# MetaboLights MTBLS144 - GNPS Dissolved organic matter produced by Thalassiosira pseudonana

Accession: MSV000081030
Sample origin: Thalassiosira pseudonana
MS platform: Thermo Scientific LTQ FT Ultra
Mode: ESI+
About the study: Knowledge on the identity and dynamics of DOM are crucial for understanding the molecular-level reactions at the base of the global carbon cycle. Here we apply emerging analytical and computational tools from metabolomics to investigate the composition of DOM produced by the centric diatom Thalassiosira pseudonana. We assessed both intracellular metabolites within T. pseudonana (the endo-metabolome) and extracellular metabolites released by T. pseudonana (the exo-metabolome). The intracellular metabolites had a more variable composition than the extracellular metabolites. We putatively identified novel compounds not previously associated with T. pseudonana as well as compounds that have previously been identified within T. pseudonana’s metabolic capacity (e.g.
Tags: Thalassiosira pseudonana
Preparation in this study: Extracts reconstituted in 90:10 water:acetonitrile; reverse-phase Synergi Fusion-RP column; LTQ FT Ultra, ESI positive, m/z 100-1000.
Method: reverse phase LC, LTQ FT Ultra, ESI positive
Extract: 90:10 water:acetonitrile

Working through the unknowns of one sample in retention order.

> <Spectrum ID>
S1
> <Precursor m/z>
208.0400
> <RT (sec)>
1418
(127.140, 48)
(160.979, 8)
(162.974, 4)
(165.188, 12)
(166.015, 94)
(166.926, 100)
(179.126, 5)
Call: Reads as inorganic or metal-containing ion. This scan alone may not settle the call.

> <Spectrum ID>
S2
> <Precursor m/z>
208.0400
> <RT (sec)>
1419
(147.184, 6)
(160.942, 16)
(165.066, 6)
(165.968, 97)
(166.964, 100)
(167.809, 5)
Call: Reads as inorganic or metal-containing ion.

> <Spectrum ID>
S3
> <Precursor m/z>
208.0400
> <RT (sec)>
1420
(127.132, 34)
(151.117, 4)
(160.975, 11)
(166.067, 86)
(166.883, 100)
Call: Reads as inorganic or metal-containing ion. This scan alone may not settle the call.

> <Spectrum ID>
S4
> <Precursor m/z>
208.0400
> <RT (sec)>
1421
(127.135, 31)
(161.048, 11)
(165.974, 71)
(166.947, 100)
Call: Reads as inorganic or metal-containing ion. This scan alone may not settle the call.

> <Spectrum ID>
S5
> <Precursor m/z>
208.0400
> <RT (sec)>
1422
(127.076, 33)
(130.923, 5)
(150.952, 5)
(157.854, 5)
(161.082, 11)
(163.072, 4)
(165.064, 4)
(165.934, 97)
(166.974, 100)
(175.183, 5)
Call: Reads as inorganic or metal-containing ion. This scan alone may not settle the call.

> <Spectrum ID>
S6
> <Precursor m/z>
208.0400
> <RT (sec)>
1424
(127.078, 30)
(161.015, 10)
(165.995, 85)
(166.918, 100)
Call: Reads as inorganic or metal-containing ion. This scan alone may not settle the call.

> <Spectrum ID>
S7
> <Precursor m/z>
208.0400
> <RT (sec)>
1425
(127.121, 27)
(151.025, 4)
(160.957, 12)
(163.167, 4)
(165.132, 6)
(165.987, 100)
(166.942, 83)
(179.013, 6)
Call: Reads as inorganic or metal-containing ion.

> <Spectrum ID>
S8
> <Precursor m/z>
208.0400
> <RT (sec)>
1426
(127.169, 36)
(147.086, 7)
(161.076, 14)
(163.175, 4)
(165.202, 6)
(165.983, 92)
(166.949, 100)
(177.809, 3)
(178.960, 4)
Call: Reads as inorganic or metal-containing ion. This scan alone may not settle the call.

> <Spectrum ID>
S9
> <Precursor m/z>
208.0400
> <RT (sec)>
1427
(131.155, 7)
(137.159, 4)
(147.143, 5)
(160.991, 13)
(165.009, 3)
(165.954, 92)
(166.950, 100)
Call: Reads as inorganic or metal-containing ion. This scan alone may not settle the call.

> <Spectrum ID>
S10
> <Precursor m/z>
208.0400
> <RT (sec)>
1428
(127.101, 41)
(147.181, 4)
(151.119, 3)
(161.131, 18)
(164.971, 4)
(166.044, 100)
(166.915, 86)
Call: Reads as inorganic or metal-containing ion. This scan alone may not settle the call.

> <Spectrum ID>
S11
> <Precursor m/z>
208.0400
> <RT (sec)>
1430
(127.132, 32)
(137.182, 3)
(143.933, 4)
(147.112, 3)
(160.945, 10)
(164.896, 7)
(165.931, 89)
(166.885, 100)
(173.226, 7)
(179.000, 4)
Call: Reads as inorganic or metal-containing ion. This scan alone may not settle the call.

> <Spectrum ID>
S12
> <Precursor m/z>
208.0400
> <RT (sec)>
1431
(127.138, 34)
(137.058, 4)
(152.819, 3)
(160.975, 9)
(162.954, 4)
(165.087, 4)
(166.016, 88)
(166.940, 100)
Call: Reads as inorganic or metal-containing ion. This scan alone may not settle the call.

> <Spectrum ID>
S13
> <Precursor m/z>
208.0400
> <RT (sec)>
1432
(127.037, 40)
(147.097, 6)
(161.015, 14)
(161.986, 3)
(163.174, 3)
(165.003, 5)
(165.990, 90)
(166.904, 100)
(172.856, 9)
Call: Reads as inorganic or metal-containing ion. This scan alone may not settle the call.

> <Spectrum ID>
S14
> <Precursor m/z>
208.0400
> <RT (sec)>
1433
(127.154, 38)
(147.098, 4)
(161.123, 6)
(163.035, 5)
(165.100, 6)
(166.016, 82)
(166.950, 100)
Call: Reads as inorganic or metal-containing ion. This scan alone may not settle the call.

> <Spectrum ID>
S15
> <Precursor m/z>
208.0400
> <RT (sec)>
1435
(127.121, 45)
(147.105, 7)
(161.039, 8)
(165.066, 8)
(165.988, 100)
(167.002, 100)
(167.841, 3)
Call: Reads as inorganic or metal-containing ion. This scan alone may not settle the call.

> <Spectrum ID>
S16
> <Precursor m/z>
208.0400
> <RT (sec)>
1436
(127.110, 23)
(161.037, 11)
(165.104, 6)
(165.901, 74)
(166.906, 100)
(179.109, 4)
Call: Reads as inorganic or metal-containing ion. This scan alone may not settle the call.
